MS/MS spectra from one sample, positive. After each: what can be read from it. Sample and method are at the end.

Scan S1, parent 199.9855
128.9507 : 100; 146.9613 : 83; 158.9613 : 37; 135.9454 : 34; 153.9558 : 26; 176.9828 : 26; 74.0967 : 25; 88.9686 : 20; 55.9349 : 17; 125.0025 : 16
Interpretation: Reads as inorganic or metal-containing ion. It comes off at 8.2 min.

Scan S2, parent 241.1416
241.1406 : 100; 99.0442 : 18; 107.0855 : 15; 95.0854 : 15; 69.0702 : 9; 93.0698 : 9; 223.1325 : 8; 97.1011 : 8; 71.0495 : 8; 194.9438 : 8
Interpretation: Precursor loses H2O to 223.1325. Ranked ion formulas (unconfirmed): C13H21O4+ 0.80. If right, neutral C13H20O4, [M+H]+. Assuming C13H21O4+: main product ions: 223.1325 C13H19O3+, 107.0855 C8H11+, 99.0442 C5H7O2+, 97.1011 C7H13+, 95.0854 C7H11+, 93.0698 C7H9+, 71.0495 C4H7O+, 69.0702 C5H9+. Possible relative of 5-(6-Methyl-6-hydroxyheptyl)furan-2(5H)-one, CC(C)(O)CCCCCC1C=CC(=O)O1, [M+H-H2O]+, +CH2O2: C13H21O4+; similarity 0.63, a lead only. It comes off at 8.2 min.

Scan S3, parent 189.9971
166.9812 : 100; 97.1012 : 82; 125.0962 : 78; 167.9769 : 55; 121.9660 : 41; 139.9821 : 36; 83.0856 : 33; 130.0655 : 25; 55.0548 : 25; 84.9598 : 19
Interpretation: Reads as inorganic or metal-containing ion. It comes off at 8.2 min.

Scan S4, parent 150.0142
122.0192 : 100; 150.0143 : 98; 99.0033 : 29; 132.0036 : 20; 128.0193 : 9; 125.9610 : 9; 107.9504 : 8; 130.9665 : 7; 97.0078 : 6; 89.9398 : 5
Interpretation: Precursor loses H2O to 132.0036, CO to 122.0192. It comes off at 8.2 min.

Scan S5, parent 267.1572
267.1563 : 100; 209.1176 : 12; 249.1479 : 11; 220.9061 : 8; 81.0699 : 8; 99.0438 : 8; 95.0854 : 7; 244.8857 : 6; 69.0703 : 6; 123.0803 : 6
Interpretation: Precursor loses H2O to 249.1479. Fragments with one fitting formula: 95.0854 C7H11+, 81.0699 C6H9+, 69.0703 C5H9+. It comes off at 8.3 min.

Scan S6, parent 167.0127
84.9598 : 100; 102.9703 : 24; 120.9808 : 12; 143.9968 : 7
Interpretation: Reads as inorganic or metal-containing ion. It comes off at 8.3 min.

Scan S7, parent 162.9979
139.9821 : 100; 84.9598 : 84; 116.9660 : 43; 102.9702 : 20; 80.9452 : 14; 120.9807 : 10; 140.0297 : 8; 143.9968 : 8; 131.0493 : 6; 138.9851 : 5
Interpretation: Reads as inorganic or metal-containing ion. A better scan would help confirm this. It comes off at 8.3 min.

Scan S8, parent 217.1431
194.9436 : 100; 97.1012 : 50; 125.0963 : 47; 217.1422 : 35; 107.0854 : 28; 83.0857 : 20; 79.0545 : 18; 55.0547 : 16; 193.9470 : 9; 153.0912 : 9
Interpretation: Likely formula C11H20O4 ([M+H]+, ion C11H21O4+). It comes off at 8.3 min.
Fragment ions: 217.1422 precursor; 153.0912 C9H13O2+ (loss of C2H8O2); 125.0963 C8H13O+ (loss of C3H8O3); 107.0854 C8H11+; 97.1012 C7H13+; 83.0857 C6H11+; 79.0545 C6H7+; 55.0547 C4H7+
Structure candidates for C11H20O4 [M+H]+, most likely first: Dimethyl azelate, COC(=O)CCCCCCCC(=O)OC 0.18; azelaic acid monoethyl ester, CCOC(=O)CCCCCCCC(=O)O 0.18; none of these 0.64

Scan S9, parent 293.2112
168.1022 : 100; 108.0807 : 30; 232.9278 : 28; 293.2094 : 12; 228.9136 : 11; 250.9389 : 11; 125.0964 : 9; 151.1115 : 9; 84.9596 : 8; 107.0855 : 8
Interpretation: Tentative composition C18H29O3+. The call may need more than this one scan. Much of the strong signal is not assigned to this ion. It comes off at 8.3 min.

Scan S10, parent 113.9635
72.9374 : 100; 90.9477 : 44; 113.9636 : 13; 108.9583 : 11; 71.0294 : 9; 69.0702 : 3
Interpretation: Likely iron adduct ion: FeC2H4NO+. It comes off at 8.3 min.

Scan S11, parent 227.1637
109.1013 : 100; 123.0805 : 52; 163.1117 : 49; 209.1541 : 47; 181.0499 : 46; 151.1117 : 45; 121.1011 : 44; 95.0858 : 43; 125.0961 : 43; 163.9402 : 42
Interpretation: Likely formula C13H22O3 ([M+H]+, ion C13H23O3+). A better scan would help confirm this. It comes off at 8.3 min.
Fragment ions: 209.1541 C13H21O2+ (loss of H2O); 163.1117 C11H15O+ (loss of C2H8O2); 151.1117 C10H15O+ (loss of C3H8O2); 125.0961 C8H13O+; 123.0805 C8H11O+; 109.1013 C8H13+; 95.0858 C7H11+

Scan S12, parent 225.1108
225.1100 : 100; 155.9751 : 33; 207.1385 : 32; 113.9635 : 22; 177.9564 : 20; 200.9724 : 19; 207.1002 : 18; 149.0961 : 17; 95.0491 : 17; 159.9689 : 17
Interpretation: Precursor loses H2O to 207.1002. It comes off at 8.3 min.

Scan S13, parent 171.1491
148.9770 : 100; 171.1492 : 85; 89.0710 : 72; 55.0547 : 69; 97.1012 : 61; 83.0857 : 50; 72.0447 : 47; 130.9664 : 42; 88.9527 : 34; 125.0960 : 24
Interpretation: Likely formula C9H18N2O ([M+H]+, ion C9H19N2O+). It comes off at 8.3 min.
Fragment ions: 171.1492 precursor; 125.0960 C8H13O+ (loss of CH6N2); 97.1012 C7H13+ (loss of C2H6N2O); 89.0710 C3H9N2O+ (loss of C6H10); 83.0857 C6H11+ (loss of C3H8N2O); 72.0447 C3H6NO+ (loss of C6H13N); 55.0547 C4H7+
Structure candidates for C9H18N2O [M+H]+, most likely first: 3-Cyclohexyl-1,1-dimethylurea, CN(C)C(=O)NC1CCCCC1 0.10; none of these 0.90

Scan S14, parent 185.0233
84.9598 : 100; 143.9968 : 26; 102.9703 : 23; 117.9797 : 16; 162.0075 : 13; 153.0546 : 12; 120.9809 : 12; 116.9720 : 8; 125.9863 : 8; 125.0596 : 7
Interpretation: Reads as inorganic or metal-containing ion. It comes off at 8.4 min.

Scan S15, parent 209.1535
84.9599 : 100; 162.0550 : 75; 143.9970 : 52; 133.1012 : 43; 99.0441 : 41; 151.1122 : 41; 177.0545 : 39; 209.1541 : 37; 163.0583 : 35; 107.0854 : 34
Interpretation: Likely formula C13H20O2 ([M+H]+, ion C13H21O2+). It comes off at 8.4 min.
Fragment ions: 209.1541 precursor; 151.1122 C10H15O+ (loss of C3H6O); 107.0854 C8H11+; 99.0441 C5H7O2+
Structure candidates for C13H20O2 [M+H]+, most likely first: CC(=O)C=CC12OC1(C)CCCC2(C)C 0.10; CC(=O)C=CC1C(C)=CC(O)CC1(C)C 0.06; none of these 0.84

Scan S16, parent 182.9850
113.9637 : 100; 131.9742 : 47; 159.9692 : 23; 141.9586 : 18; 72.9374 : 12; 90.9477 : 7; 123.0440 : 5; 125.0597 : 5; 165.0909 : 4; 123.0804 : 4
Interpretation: Likely iron adduct ion: FeC5H7N2O2+. It comes off at 8.4 min.

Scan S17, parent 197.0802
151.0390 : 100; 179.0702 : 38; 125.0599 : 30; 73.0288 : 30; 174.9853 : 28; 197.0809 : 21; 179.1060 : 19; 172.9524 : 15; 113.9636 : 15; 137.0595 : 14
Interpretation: Likely formula C10H12O4 ([M+H]+, ion C10H13O4+). It comes off at 8.4 min.
Fragment ions: 197.0809 precursor; 179.0702 C10H11O3+ (loss of H2O); 151.0390 C8H7O3+ (loss of C2H6O); 137.0595 C8H9O2+ (loss of C2H4O2); 125.0599 C7H9O2+ (loss of C3H4O2); 73.0288 C3H5O2+

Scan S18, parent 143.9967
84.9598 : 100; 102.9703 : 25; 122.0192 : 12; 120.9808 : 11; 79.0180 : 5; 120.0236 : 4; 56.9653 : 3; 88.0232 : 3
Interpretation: Reads as inorganic or metal-containing ion. It comes off at 8.5 min.

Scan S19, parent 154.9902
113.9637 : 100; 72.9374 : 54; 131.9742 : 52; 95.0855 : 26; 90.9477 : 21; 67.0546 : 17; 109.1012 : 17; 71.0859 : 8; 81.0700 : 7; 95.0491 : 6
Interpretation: Likely iron adduct ion: FeC4H7N2O+. It comes off at 8.5 min.

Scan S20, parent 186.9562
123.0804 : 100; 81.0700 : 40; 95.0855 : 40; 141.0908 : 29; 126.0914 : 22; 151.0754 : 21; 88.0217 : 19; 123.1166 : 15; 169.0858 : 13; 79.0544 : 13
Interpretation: Reads as inorganic or metal-containing ion. A better scan would help confirm this. It comes off at 8.5 min.

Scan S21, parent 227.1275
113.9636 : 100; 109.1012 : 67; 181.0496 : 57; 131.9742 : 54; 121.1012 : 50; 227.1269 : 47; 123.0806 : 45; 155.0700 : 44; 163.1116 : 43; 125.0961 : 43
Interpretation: Tentative composition C12H19O4+. A better scan would help confirm this. It comes off at 8.5 min.
Fragment ions: 227.1269 precursor; 163.1116 C11H15O+ (loss of CH2O2 + H2O); 155.0700 C8H11O3+ (loss of C4H8O); 125.0961 C8H13O+; 123.0806 C8H11O+; 109.1012 C8H13+

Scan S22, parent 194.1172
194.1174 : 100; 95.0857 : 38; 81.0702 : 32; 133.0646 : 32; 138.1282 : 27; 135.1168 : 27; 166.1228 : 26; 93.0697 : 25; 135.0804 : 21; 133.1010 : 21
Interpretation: Tentative composition C11H16NO2+. It comes off at 8.6 min.
Fragment ions: 194.1174 precursor; 166.1228 C10H16NO+ (loss of CO); 138.1282 C9H16N+ (loss of C2O2); 135.0804 C9H11O+ (loss of C2H5NO); 133.0646 C9H9O+ (loss of C2H7NO); 95.0857 C7H11+ (loss of C4H5NO2); 93.0697 C7H9+; 81.0702 C6H9+

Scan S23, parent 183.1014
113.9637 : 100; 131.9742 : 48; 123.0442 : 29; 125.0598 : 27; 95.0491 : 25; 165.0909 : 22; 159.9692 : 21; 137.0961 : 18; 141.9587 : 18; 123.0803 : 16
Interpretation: Likely formula C10H14O3 ([M+H]+, ion C10H15O3+). Much of the strong signal is not assigned to this ion. It comes off at 8.6 min.

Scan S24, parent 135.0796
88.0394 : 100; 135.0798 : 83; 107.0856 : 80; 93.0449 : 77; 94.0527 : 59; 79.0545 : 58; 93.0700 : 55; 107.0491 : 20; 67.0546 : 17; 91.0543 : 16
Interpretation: Ion formula C9H11O+; adduct and structure open. A better scan would help confirm this. It comes off at 8.6 min.

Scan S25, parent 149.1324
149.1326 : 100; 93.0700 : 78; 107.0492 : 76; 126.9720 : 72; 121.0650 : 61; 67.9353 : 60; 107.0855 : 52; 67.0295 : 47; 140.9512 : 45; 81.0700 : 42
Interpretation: Ion formula C11H17+; adduct and structure open. It comes off at 8.7 min.

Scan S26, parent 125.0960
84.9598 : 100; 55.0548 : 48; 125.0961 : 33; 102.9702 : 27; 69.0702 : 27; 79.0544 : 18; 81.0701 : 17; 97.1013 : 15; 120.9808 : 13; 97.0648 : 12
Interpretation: Likely formula C8H12O ([M+H]+, ion C8H13O+). It comes off at 8.7 min.

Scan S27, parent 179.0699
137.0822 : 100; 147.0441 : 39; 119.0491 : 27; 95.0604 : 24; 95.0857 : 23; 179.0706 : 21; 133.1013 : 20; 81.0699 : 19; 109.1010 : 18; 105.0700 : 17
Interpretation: Ion formula C10H11O3+; adduct and structure open. It comes off at 8.8 min.
Fragment ions: 179.0706 precursor; 147.0441 C9H7O2+ (loss of CH4O); 119.0491 C8H7O+ (loss of C2H4O2); 105.0700 C8H9+ (loss of C2H2O3); 95.0857 C7H11+ (loss of C3O3); 81.0699 C6H9+ (loss of C4H2O3)

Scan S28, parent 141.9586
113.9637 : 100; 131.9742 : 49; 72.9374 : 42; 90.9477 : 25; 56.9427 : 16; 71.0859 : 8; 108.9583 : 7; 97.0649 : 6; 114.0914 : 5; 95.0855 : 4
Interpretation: Reads as inorganic or metal-containing ion. It comes off at 8.8 min.

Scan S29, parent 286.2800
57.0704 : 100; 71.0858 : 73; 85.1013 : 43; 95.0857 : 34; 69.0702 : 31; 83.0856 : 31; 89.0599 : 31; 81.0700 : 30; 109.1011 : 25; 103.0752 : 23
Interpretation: Fragments with one fitting formula: 85.1013 C6H13+, 83.0856 C6H11+, 81.0700 C6H9+, 71.0858 C5H11+, 69.0702 C5H9+, 57.0704 C4H9+. It comes off at 8.8 min.

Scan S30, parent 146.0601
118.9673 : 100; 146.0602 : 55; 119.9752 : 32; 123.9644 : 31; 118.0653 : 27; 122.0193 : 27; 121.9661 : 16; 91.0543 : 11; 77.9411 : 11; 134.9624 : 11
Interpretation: Tentative composition C9H8NO+. Much of the strong signal is not assigned to this ion. It comes off at 8.8 min.

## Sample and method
Source: Homo sapiens
Acquired on: Q Exactive
Sample: clinical group: healthy; extract: ethanol-water (9:1); method: C18 positive ESI, Q Exactive; material: feces
Study: Amerindians UrbanizationGradient
MassIVE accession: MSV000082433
